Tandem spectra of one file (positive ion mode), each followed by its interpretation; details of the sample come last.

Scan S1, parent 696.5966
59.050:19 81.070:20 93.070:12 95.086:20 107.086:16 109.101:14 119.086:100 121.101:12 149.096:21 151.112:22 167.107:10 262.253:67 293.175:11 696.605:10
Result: Low-mass fragments fit 119.086 C9H11+, 109.101 C8H13+, 107.086 C8H11+, 95.086 C7H11+, 93.070 C7H9+, 81.070 C6H9+, 59.050 C3H7O+. Ranked ion formulas (unconfirmed): C45H78NO4+ (score 0.15, explains 100%). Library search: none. tR 6.3 min.

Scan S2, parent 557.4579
59.050:14[C3H7O+] 67.055:14[C5H7+] 69.070:13[C5H9+] 81.070:28[C6H9+] 87.044:100[C4H7O2+] 93.070:13[C7H9+] 95.086:28[C7H11+] 97.065:12[C6H9O+] 109.101:19[C8H13+] 119.086:17[C9H11+] 133.101:13 147.116:11[C11H15+] 157.086:16[C8H13O3+] 557.457:67[precursor]
Result: Tentative composition C36H61O4+. A better scan would help confirm this. Confidence 0.70. tR 6.1 min.

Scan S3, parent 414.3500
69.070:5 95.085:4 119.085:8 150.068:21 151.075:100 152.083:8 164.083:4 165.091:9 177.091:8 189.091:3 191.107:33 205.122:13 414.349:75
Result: Low-mass fragments fit 119.085 C9H11+, 69.070 C5H9+. Ranked ion formulas (unconfirmed): C24H49NO2P+ (score 0.08, explains 100%). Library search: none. tR 6.4 min.

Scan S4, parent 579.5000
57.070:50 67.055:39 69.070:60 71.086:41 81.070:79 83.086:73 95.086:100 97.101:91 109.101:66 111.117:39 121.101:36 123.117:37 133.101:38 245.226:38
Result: Ranked ion formulas (unconfirmed): C36H67O5+ (score 0.53, explains 100%). If C36H67O5+: main product ions: 245.226 C18H29+, 123.117 C9H15+, 111.117 C8H15+, 109.101 C8H13+, 97.101 C7H13+, 95.086 C7H11+, 83.086 C6H11+, 81.070 C6H9+, 71.086 C5H11+, 69.070 C5H9+, 67.055 C5H7+, 57.070 C4H9+. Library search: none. tR 6.0 min.

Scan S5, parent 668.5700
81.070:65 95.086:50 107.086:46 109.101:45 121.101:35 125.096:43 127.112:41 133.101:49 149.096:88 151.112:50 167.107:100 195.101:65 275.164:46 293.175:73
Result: Low-mass fragments fit 109.101 C8H13+, 107.086 C8H11+, 95.086 C7H11+, 81.070 C6H9+. Ranked ion formulas (unconfirmed): C35H79N3O6P+ (score 0.09, explains 100%). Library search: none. tR 6.0 min.

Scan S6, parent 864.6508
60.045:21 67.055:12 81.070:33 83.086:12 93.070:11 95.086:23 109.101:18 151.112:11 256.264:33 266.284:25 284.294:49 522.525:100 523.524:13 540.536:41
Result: Low-mass fragments fit 109.101 C8H13+, 95.086 C7H11+, 93.070 C7H9+, 83.086 C6H11+, 81.070 C6H9+, 67.055 C5H7+, 60.045 C2H6NO+. No confident formula. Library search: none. tR 6.4 min.

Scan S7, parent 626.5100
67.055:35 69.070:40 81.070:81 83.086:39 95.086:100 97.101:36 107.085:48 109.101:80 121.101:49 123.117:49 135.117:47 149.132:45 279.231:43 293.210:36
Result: Low-mass fragments fit 149.132 C11H17+, 123.117 C9H15+, 109.101 C8H13+, 107.085 C8H11+, 97.101 C7H13+, 95.086 C7H11+, 83.086 C6H11+, 81.070 C6H9+, 69.070 C5H9+, 67.055 C5H7+. Ranked ion formulas (unconfirmed): C40H68NO4+ (score 0.18, explains 100%). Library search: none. tR 5.7 min.

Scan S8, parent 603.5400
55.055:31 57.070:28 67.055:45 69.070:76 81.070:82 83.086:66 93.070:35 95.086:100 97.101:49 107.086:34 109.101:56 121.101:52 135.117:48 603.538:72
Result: Low-mass fragments fit 109.101 C8H13+, 107.086 C8H11+, 97.101 C7H13+, 95.086 C7H11+, 93.070 C7H9+, 83.086 C6H11+, 81.070 C6H9+, 69.070 C5H9+, 67.055 C5H7+, 57.070 C4H9+, 55.055 C4H7+. No confident formula. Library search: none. tR 6.1 min.

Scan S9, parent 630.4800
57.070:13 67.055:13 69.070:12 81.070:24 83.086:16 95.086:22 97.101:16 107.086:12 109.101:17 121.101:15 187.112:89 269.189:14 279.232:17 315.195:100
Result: Low-mass fragments fit 109.101 C8H13+, 107.086 C8H11+, 97.101 C7H13+, 95.086 C7H11+, 83.086 C6H11+, 81.070 C6H9+, 69.070 C5H9+, 67.055 C5H7+, 57.070 C4H9+. No confident formula. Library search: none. tR 5.9 min.

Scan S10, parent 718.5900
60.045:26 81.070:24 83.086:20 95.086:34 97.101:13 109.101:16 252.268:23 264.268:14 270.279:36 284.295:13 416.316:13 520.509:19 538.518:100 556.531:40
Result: Low-mass fragments fit 109.101 C8H13+, 97.101 C7H13+, 95.086 C7H11+, 83.086 C6H11+, 81.070 C6H9+, 60.045 C2H6NO+. Ranked ion formulas (unconfirmed): C44H81NO4P+ (score 0.12, explains 100%). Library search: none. tR 6.4 min.

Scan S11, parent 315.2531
57.070:54[C4H9+] 67.055:43[C5H7+] 71.086:29[C5H11+] 81.070:67[C6H9+] 83.086:27[C6H11+] 93.070:25[C7H9+] 95.086:54[C7H11+] 97.101:26[C7H13+] 109.101:40[C8H13+] 121.101:33 123.117:32[C9H15+] 135.117:34 187.112:100 279.231:93[C18H31O2+ (2 H2O lost)]
Result: C18H35O4+; most likely C18H34O4 as [M+H]+. No structure assigned. Confidence 0.94. tR 6.1 min.

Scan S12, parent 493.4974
57.070:100[C4H9+] 69.070:50[C5H9+] 71.086:91[C5H11+] 81.070:53[C6H9+] 83.086:53[C6H11+] 85.101:54[C6H13+] 95.086:51[C7H11+] 97.101:54[C7H13+] 109.101:38[C8H13+] 121.101:45 135.117:59 149.133:45[C11H17+] 247.242:76[C18H31+] 265.252:72[C18H33O+]
Result: C33H65O2+; most likely C33H64O2 as [M+H]+. No structure assigned. Likely class: Fatty Acyls. Confidence 0.95. tR 6.0 min.
Ranked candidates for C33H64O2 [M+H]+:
pentadecyl (Z)-octadec-9-enoate, CCCCCCCCC=CCCCCCCCC(=O)OCCCCCCCCCCCCCCC (28%)
12-methyltetradecyl (Z)-octadec-9-enoate, CCCCCCCCC=CCCCCCCCC(=O)OCCCCCCCCCCCC(C)CC (14%)
13-methyltetradecyl octadec-10-enoate, CCCCCCCC=CCCCCCCCCC(=O)OCCCCCCCCCCCCC(C)C (3%)
other (55%)

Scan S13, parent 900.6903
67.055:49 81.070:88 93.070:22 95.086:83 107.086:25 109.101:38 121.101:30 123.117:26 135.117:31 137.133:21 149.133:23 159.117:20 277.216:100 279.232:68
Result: Low-mass fragments fit 159.117 C12H15+, 149.133 C11H17+, 137.133 C10H17+, 123.117 C9H15+, 109.101 C8H13+, 107.086 C8H11+, 95.086 C7H11+, 93.070 C7H9+, 81.070 C6H9+, 67.055 C5H7+. No confident formula. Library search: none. tR 6.0 min.

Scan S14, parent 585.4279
81.070:48[C6H9+] 93.070:59[C7H9+] 95.086:49[C7H11+] 105.070:54[C8H9+] 107.086:59[C8H11+] 109.101:44[C8H13+] 119.086:100[C9H11+] 121.101:78 133.101:65 145.101:80[C11H13+] 147.117:46[C11H15+] 157.101:53[C12H13+] 159.117:53[C12H15+] 299.139:64
Result: [M+H]+ of C40H56O3; best candidate, uncertain: Antheraxanthin, CC(C=CC=C(C)C=CC1=C(C)CC(O)CC1(C)C)=CC=CC=C(C)C=CC=C(C)C=CC12OC1(C)CC(O)CC2(C)C. Likely class: Prenol lipids. Confidence 0.52. tR 6.0 min.
Ranked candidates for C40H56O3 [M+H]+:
Antheraxanthin, CC(C=CC=C(C)C=CC1=C(C)CC(O)CC1(C)C)=CC=CC=C(C)C=CC=C(C)C=CC12OC1(C)CC(O)CC2(C)C (52%)
Flavoxanthin, CC(C=CC=C(C)C=CC1C(C)=CC(O)CC1(C)C)=CC=CC=C(C)C=CC=C(C)C1C=C2C(C)(C)CC(O)CC2(C)O1 (14%)
CC(C=CC=C(C)C=CC1C(C)=CC(O)CC1(C)C)=CC=CC=C(C)C=CC=C(C)C=CC1(O)C(C)=CC(O)CC1(C)C (7%)
other (27%)

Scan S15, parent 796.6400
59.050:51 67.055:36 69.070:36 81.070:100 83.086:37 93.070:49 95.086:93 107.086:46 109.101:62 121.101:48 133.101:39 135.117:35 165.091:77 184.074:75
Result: Low-mass fragments fit 109.101 C8H13+, 107.086 C8H11+, 95.086 C7H11+, 93.070 C7H9+, 83.086 C6H11+, 81.070 C6H9+, 69.070 C5H9+, 67.055 C5H7+, 59.050 C3H7O+. No confident formula. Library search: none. tR 6.3 min.

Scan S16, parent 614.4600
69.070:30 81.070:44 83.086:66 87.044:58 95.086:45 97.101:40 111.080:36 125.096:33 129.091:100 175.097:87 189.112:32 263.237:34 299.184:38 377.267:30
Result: Low-mass fragments fit 97.101 C7H13+, 95.086 C7H11+, 87.044 C4H7O2+, 83.086 C6H11+, 81.070 C6H9+, 69.070 C5H9+. Ranked ion formulas (unconfirmed): C34H64NO8+ (score 0.25, explains 96%). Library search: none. tR 5.7 min.

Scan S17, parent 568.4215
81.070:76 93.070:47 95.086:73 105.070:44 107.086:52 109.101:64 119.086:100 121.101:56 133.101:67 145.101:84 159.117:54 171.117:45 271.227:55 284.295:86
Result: Ranked ion formulas (unconfirmed): C32H58NO7+ (score 0.51, explains 100%). If C32H58NO7+: fragments: 284.295 C18H38NO+, 271.227 C16H31O3+, 171.117 C13H15+, 159.117 C12H15+, 145.101 C11H13+, 119.086 C9H11+, 109.101 C8H13+, 107.086 C8H11+, 105.070 C8H9+, 95.086 C7H11+, 93.070 C7H9+, 81.070 C6H9+. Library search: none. tR 6.4 min.

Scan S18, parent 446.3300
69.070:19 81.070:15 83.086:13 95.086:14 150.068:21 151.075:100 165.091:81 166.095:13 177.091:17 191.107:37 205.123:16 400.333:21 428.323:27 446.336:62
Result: Ranked ion formulas (unconfirmed): C24H48NO4S+ (score 0.57, explains 85%). If right, neutral C24H47NO4S, [M+H]+. If C24H48NO4S+: peaks explained: 205.123 C13H17O2+, 191.107 C12H15O2+, 177.091 C11H13O2+, 165.091 C10H13O2+, 151.075 C9H11O2+, 95.086 C7H11+, 83.086 C6H11+, 81.070 C6H9+, 69.070 C5H9+. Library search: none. tR 5.7 min.

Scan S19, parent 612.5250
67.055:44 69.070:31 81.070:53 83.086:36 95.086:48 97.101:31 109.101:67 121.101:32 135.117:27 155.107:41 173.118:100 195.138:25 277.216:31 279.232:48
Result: Low-mass fragments fit 109.101 C8H13+, 97.101 C7H13+, 95.086 C7H11+, 83.086 C6H11+, 81.070 C6H9+, 69.070 C5H9+, 67.055 C5H7+. No confident formula. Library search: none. tR 6.2 min.

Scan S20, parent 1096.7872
57.070:23[C4H9+] 69.070:5[C5H9+] 71.086:23[C5H11+] 73.065:12[C4H9O+] 83.086:4[C6H11+] 85.101:17[C6H13+] 87.044:22[C4H7O2+] 89.060:100[C4H9O2+] 97.101:7[C7H13+] 117.091:12[C6H13O2+] 131.070:4[C6H11O3+] 133.086:49 177.112:14[C8H17O4+] 447.346:7[C28H47O4+]
Result: Tentatively CCCCCCCCCCCCCCCCOCCOCCOCCOCCOCCOCCOCCOCCOCCOCCOCCOCCOCCOCCOCCOCCOCCOCCOCCO or a related isomer (C54H110O20, [M+NH4]+). Confidence 0.51. tR 5.8 min.
Ranked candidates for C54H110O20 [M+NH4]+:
CCCCCCCCCCCCCCCCOCCOCCOCCOCCOCCOCCOCCOCCOCCOCCOCCOCCOCCOCCOCCOCCOCCOCCOCCO (36%)
other (64%)

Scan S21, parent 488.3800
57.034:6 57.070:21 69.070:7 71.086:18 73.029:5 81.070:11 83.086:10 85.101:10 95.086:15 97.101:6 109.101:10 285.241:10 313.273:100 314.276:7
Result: Low-mass fragments fit 109.101 C8H13+, 97.101 C7H13+, 95.086 C7H11+, 85.101 C6H13+, 83.086 C6H11+, 81.070 C6H9+, 73.029 C3H5O2+, 71.086 C5H11+, 69.070 C5H9+, 57.070 C4H9+, 57.034 C3H5O+. No confident formula. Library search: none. tR 6.4 min.

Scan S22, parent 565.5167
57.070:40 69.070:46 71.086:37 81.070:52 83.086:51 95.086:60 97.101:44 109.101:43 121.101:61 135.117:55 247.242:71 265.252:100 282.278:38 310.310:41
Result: Low-mass fragments fit 109.101 C8H13+, 97.101 C7H13+, 95.086 C7H11+, 83.086 C6H11+, 81.070 C6H9+, 71.086 C5H11+, 69.070 C5H9+, 57.070 C4H9+. No confident formula. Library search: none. tR 6.0 min.

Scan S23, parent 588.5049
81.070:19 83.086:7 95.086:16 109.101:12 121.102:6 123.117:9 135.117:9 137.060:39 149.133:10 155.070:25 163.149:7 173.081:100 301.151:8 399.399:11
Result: Low-mass fragments fit 163.149 C12H19+, 149.133 C11H17+, 123.117 C9H15+, 109.101 C8H13+, 95.086 C7H11+, 83.086 C6H11+, 81.070 C6H9+. No confident formula. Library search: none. tR 6.4 min.

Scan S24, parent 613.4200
81.070:77[C6H9+] 93.070:58[C7H9+] 95.086:70[C7H11+] 105.070:73[C8H9+] 107.086:56[C8H11+] 109.101:62[C8H13+] 119.086:100[C9H11+] 121.101:81 133.101:81 145.101:73[C11H13+] 147.117:70[C11H15+] 157.101:48[C12H13+] 159.117:42[C12H15+] 279.232:53[C18H31O2+]
Result: Tentative composition C41H57O4+. Confidence 0.72. tR 6.0 min.

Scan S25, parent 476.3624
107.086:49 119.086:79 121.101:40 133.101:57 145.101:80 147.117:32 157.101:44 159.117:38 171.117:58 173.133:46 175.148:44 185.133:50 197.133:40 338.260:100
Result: Low-mass fragments fit 173.133 C13H17+, 171.117 C13H15+, 159.117 C12H15+, 157.101 C12H13+, 147.117 C11H15+, 145.101 C11H13+, 119.086 C9H11+, 107.086 C8H11+. Ranked ion formulas (unconfirmed): C31H46N3O+ (score 0.20, explains 100%). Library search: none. tR 6.0 min.

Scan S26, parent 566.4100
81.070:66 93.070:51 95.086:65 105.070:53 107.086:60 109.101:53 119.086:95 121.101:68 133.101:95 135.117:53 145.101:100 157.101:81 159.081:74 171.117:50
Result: Low-mass fragments fit 171.117 C13H15+, 157.101 C12H13+, 145.101 C11H13+, 119.086 C9H11+, 109.101 C8H13+, 107.086 C8H11+, 105.070 C8H9+, 95.086 C7H11+, 93.070 C7H9+, 81.070 C6H9+. No confident formula. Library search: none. tR 5.9 min.

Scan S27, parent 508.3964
57.070:60[C4H9+] 67.055:37[C5H7+] 69.070:43[C5H9+] 71.086:55[C5H11+] 73.029:63[C3H5O2+] 81.070:76[C6H9+] 83.086:43[C6H11+] 85.029:100[C4H5O2+] 89.060:94 95.086:65[C7H11+] 109.101:42[C8H13+] 121.101:35 133.086:52 135.117:37
Result: C30H54NO5+; most likely C30H50O5 as [M+NH4]+. No structure assigned. A better scan would help confirm this. Confidence 0.80. tR 5.8 min.

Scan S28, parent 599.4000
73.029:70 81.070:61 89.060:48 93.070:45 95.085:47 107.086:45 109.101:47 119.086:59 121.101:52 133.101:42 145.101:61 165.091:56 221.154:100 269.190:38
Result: Low-mass fragments fit 145.101 C11H13+, 119.086 C9H11+, 109.101 C8H13+, 107.086 C8H11+, 95.085 C7H11+, 93.070 C7H9+, 89.060 C4H9O2+, 81.070 C6H9+, 73.029 C3H5O2+. Ranked ion formulas (unconfirmed): C29H59O12+ (score 0.38, explains 100%). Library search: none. tR 5.9 min.

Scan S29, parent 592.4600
67.055:12[C5H7+] 69.070:8[C5H9+] 81.070:22[C6H9+] 84.045:12[C4H6NO+] 95.086:20[C7H11+] 97.101:8[C7H13+] 109.101:12[C8H13+] 126.055:59[C6H8NO2+] 138.055:88[C7H8NO2+] 144.066:18[C6H10NO3+] 168.066:38[C8H10NO3+] 186.076:37[C8H12NO4+] 204.087:100[C8H14NO5+] 557.457:9
Result: Tentative composition C35H62NO6+. Confidence 0.52. tR 6.0 min.

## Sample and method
Source: Homo sapiens
Instrument: Q Exactive
Sample: material: feces; method: C18 positive ESI, Q Exactive; clinical group: healthy; extract: ethanol-water (9:1)
Data set: Amerindians UrbanizationGradient
